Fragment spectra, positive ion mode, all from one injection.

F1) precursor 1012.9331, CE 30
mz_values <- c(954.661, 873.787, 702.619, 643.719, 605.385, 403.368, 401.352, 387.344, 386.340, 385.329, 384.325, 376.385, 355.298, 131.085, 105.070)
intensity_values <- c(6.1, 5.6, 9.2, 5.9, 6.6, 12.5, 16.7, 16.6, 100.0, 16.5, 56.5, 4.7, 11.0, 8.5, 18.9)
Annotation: Fragments with one fitting formula: 131.085 C10H11+, 105.070 C8H9+. No formula scored well. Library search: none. tR 16.8 min.

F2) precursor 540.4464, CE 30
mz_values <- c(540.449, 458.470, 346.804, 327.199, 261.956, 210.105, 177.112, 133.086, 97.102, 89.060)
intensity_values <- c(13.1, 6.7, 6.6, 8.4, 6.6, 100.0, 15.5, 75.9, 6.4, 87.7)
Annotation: The ion is C28H62NO8+. Class: Organooxygen compounds. tR 16.8 min.
Assigned peaks: m/z 97.102 C7H13+ | m/z 540.449 precursor

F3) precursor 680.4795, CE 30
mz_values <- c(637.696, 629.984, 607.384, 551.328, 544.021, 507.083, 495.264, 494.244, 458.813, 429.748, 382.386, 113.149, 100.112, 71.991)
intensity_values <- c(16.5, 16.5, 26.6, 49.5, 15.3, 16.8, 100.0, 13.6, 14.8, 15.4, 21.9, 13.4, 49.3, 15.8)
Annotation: Tentative composition C42H67NO4P+. The call may need more than this one scan. tR 16.8 min.

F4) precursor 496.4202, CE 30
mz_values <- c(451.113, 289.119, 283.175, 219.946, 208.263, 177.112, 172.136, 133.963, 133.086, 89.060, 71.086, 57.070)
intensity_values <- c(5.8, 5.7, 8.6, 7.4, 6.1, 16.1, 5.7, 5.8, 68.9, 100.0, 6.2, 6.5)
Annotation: Tentatively 3,6,9,12,15,18-Hexaoxadotriacontan-1-ol, CCCCCCCCCCCCCCOCCOCCOCCOCCOCCOCCO or a related isomer (C26H54O7, [M+NH4]+). Class: Organooxygen compounds. tR 16.8 min.
Chance of each structure for C26H54O7 [M+NH4]+: 0.34 3,6,9,12,15,18-Hexaoxadotriacontan-1-ol, CCCCCCCCCCCCCCOCCOCCOCCOCCOCCOCCO | 0.66 not listed
Assigned peaks: m/z 57.070 C4H9+ | m/z 71.086 C5H11+ | m/z 283.175 C12H27O7+

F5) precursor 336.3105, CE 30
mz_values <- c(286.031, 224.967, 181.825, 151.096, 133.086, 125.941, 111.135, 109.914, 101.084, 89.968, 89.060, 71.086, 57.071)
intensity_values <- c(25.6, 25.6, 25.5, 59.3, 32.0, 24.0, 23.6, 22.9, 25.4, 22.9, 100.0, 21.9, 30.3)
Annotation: Tentative composition C18H42NO4+. Class: Organooxygen compounds. tR 16.7 min.
Assigned peaks: m/z 57.071 C4H9+ | m/z 71.086 C5H11+ | m/z 151.096 C6H15O4+

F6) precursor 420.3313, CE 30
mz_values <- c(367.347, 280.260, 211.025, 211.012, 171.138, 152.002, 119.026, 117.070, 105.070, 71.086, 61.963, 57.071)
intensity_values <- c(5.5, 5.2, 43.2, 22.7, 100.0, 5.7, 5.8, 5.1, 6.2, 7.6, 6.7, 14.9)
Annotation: Ion C22H46NO6+, likely [M+NH4]+ of C22H42O6; structure open. tR 16.8 min.
Chance of each structure for C22H42O6 [M+NH4]+: 0.21 Triethylene glycol bis(2-ethylhexanoate), CCCCC(CC)C(=O)OCCOCCOCCOC(=O)C(CC)CCCC | 0.79 not listed
Assigned peaks: m/z 57.071 C4H9+ | m/z 71.086 C5H11+ | m/z 105.070 C8H9+ | m/z 117.070 C9H9+ | m/z 171.138 C10H19O2+

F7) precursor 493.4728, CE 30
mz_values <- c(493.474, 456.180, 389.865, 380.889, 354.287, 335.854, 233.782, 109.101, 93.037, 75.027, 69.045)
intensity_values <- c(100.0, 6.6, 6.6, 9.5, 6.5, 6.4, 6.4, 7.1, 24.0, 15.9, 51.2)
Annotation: Fragments with one fitting formula: 109.101 C8H13+, 69.045 C3H5N2+. No formula scored well. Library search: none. tR 16.7 min.

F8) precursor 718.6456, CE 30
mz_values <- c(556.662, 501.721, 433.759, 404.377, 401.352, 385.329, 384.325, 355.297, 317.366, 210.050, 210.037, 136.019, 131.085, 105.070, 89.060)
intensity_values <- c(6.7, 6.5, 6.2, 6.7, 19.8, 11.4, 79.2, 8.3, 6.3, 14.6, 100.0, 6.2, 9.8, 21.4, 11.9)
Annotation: Fragments with one fitting formula: 131.085 C10H11+, 105.070 C8H9+, 89.060 C4H9O2+. No formula scored well. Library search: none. tR 16.8 min.

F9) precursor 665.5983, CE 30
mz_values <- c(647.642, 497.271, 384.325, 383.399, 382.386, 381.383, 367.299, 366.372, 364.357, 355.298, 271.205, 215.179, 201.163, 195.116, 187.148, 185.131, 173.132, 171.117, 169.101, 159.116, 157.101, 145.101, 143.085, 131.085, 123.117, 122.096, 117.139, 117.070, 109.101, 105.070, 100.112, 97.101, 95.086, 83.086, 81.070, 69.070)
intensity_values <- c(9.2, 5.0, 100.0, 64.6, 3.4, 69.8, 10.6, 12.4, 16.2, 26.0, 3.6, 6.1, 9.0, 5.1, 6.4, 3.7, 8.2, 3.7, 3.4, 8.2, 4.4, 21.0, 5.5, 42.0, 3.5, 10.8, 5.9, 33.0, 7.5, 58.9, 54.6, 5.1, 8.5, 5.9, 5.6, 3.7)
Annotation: Fragments with one fitting formula: 173.132 C13H17+, 145.101 C11H13+, 143.085 C11H11+, 131.085 C10H11+, 122.096 C8H12N+, 117.139 C6H17N2+, 117.070 C9H9+, 109.101 C8H13+, 105.070 C8H9+, 100.112 C6H14N+, 97.101 C7H13+, 95.086 C7H11+, 83.086 C6H11+, 81.070 C6H9+. No formula scored well. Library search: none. The spectrum may be mixed. tR 16.7 min.

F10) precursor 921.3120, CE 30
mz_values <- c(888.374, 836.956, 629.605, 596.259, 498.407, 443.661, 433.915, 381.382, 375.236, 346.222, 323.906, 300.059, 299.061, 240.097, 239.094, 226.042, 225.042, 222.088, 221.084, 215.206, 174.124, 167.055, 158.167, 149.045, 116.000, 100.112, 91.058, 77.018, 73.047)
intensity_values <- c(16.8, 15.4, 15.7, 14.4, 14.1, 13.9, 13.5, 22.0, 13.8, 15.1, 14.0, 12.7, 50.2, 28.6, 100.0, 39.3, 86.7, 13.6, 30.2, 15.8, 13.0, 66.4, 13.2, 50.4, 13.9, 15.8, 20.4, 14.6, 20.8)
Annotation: Reads as siloxane background ion. tR 16.8 min.

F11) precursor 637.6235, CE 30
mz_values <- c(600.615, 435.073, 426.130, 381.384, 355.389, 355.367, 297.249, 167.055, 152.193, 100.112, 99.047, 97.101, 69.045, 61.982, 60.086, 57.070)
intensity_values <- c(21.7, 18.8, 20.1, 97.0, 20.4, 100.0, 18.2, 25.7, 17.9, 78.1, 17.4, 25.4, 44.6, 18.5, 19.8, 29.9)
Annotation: Tentative composition C40H81N2O3+. tR 16.7 min.

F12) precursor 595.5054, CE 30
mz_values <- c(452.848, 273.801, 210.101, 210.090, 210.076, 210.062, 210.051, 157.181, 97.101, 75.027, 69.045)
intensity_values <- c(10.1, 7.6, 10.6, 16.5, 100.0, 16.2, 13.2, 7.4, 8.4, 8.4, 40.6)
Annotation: Fragments with one fitting formula: 97.101 C7H13+, 69.045 C3H5N2+. No formula scored well. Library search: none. tR 16.8 min.

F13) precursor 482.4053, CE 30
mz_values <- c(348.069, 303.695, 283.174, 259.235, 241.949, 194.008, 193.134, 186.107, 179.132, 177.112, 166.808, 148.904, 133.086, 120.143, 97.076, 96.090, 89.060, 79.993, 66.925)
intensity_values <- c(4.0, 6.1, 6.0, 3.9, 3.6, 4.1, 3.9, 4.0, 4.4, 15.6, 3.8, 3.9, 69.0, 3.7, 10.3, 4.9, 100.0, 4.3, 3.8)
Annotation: Ion C25H56NO7+, likely [M+NH4]+ of C25H52O7; structure open. Class: Organooxygen compounds. A better scan would help confirm this. tR 16.7 min.
Chance of each structure for C25H52O7 [M+NH4]+: 0.25 CCCCCCCCCCCCCOCCOCCOCCOCCOCCOCCO | 0.05 CCCCCCCCCCCC(C)OCCOCCOCCOCCOCCOCCO (in silico) | 0.70 not listed
Assigned peaks: m/z 283.174 C12H27O7+

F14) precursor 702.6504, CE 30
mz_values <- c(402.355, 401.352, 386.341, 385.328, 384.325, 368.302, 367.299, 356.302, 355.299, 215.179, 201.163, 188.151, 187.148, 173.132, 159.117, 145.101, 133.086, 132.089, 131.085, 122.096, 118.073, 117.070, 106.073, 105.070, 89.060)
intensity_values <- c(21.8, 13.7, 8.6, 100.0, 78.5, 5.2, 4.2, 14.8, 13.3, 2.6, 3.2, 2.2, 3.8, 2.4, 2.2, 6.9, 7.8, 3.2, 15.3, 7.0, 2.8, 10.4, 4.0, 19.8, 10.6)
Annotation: Fragments with one fitting formula: 145.101 C11H13+, 133.086 C6H13O3+, 131.085 C10H11+, 122.096 C8H12N+, 117.070 C9H9+, 105.070 C8H9+, 89.060 C4H9O2+. No formula scored well. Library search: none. The spectrum may be mixed. tR 16.8 min.

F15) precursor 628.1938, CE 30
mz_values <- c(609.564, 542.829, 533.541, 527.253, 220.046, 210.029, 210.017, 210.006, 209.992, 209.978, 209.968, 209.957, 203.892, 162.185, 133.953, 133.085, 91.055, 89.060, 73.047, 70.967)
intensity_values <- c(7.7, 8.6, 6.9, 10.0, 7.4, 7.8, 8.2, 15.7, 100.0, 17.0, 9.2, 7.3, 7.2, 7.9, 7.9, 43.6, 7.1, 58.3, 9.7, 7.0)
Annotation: Fragments with one fitting formula: 91.055 C7H7+, 89.060 C4H9O2+. Commonly read as 89.060 (polyethylene glycol unit), though other structures fit. No formula scored well. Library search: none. The spectrum may be mixed. tR 16.8 min.

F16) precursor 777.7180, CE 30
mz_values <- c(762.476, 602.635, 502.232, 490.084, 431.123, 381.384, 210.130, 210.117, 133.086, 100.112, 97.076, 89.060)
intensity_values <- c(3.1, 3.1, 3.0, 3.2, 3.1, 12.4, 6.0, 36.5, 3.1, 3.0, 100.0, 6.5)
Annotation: Fragments with one fitting formula: 97.076 C5H9N2+, 89.060 C4H9O2+. No formula scored well. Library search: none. tR 16.7 min.

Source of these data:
Mass spectrometer: Thermo Q Exactive HF-X Orbitrap
Method: reversed phase C30, polarity switching
Run type: pooled QC
This injection: sec fraction: QC Pool; material: Blood (plasma); sample source: Plasma VLDL Fraction; chromatography: Reversed phase; Thermo Accucore C30 (150 x 2.1 mm, 2.6 µm)
Project: Lipidomics characterization from plasma VLDL fractions isolated from human PNPLA3 wild type and human PNPLA3(I148M) knock in mice.
